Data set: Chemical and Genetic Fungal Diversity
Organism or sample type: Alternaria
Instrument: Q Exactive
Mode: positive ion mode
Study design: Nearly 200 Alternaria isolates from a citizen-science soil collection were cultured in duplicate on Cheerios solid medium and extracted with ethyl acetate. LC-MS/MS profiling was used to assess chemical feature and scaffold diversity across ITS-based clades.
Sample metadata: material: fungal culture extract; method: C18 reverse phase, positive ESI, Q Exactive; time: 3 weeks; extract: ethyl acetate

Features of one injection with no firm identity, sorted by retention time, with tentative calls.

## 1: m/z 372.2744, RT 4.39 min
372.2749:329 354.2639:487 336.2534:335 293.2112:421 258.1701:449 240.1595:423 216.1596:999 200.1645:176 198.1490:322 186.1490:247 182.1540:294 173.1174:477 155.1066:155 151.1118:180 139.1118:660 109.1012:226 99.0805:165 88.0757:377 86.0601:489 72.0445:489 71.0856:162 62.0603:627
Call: A weak lead: NAE 18:2;O3, C20H37NO5, [M+H]+. Confidence 0.70.
Peak formulas, by exact mass: 372.2749 C20H38NO5+ precursor | 354.2639 C20H36NO4+ (H2O lost) | 336.2534 C20H34NO3+ (2 H2O lost) | 293.2112 C18H29O3+ (C2H9NO2 lost) | 258.1701 C13H24NO4+ | 240.1595 C13H22NO3+ | 216.1596 C11H22NO3+ | 200.1645 C11H22NO2+ | 198.1490 C11H20NO2+ | 186.1490 C10H20NO2+ | 182.1540 C11H20NO+ | 173.1174 C9H17O3+ | 155.1066 C9H15O2+ | 151.1118 C10H15O+ | 139.1118 C9H15O+ | 109.1012 C8H13+ | 99.0805 C6H11O+ | 88.0757 C4H10NO+ | 86.0601 C4H8NO+ | 72.0445 C3H6NO+ | 71.0856 C5H11+ | 62.0603 C2H8NO+

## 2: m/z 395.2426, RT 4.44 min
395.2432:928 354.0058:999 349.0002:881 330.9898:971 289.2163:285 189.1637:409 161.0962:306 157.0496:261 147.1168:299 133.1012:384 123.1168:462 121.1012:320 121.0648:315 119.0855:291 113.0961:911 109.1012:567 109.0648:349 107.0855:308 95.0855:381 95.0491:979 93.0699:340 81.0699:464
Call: Likely formula C22H34O6 ([M+H]+, ion C22H35O6+). Confidence 0.73.
Peak formulas, by exact mass: 395.2432 C22H35O6+ precursor | 289.2163 C19H29O2+ | 189.1637 C14H21+ | 161.0962 C11H13O+ | 157.0496 C7H9O4+ | 123.1168 C9H15+ | 121.0648 C8H9O+ | 119.0855 C9H11+ | 113.0961 C7H13O+ | 109.1012 C8H13+ | 109.0648 C7H9O+ | 107.0855 C8H11+ | 95.0855 C7H11+ | 95.0491 C6H7O+ | 93.0699 C7H9+ | 81.0699 C6H9+

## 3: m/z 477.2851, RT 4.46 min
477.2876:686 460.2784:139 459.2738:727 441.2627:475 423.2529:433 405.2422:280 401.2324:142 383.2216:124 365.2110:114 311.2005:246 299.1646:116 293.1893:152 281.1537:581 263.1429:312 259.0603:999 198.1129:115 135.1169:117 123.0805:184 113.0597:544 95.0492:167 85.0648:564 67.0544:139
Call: Likely formula C27H40O7 ([M+H]+, ion C27H41O7+). Confidence 0.76.
Peak formulas, by exact mass: 477.2876 C27H41O7+ precursor | 459.2738 C27H39O6+ (H2O lost) | 441.2627 C27H37O5+ (2 H2O lost) | 423.2529 C27H35O4+ (3 H2O lost) | 405.2422 C27H33O3+ (H8O4 lost) | 401.2324 C24H33O5+ (C3H8O2 lost) | 383.2216 C24H31O4+ (C3H10O3 lost) | 365.2110 C24H29O3+ | 311.2005 C21H27O2+ | 299.1646 C19H23O3+ | 259.0603 C14H11O5+ | 123.0805 C8H11O+ | 113.0597 C6H9O2+ | 95.0492 C6H7O+ | 85.0648 C5H9O+ | 67.0544 C5H7+
